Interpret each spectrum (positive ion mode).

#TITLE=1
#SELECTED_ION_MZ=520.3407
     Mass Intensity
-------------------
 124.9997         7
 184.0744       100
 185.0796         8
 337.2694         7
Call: Likely the lipid LPC 18:2 (C26H50NO7P, [M+H]+). (p = 0.84). Elutes at 6.7 min.
Peak formulas, by exact mass: m/z 124.9997 C2H6O4P+; m/z 184.0744 C5H15NO4P+

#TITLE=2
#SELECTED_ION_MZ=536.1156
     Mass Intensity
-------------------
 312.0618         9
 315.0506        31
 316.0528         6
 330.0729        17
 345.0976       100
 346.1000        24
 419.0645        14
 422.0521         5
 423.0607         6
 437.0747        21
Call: Candidate ion formulas, none certain: C23H26N3O8S2+ 0.12. Elutes at 5.8 min.

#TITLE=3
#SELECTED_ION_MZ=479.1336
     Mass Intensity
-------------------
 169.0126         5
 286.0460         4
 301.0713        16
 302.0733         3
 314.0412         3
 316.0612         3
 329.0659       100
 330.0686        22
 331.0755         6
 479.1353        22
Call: Ion C26H23O9+, likely [M+H]+ of C26H22O9; structure open. (p = 0.80). Elutes at 6.4 min.
Peak formulas, by exact mass: m/z 169.0126 C7H5O5+; m/z 301.0713 C16H13O6+ loss of C10H10O3; m/z 329.0659 C17H13O7+ loss of C9H10O2; m/z 479.1353 C26H23O9+ precursor

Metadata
Source given for the study: food metagenome
MS platform: maXis
Material: african blue basil
Extract: ethanol
Method: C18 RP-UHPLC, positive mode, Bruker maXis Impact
Food type: Basil_raw
Setting: food
Study: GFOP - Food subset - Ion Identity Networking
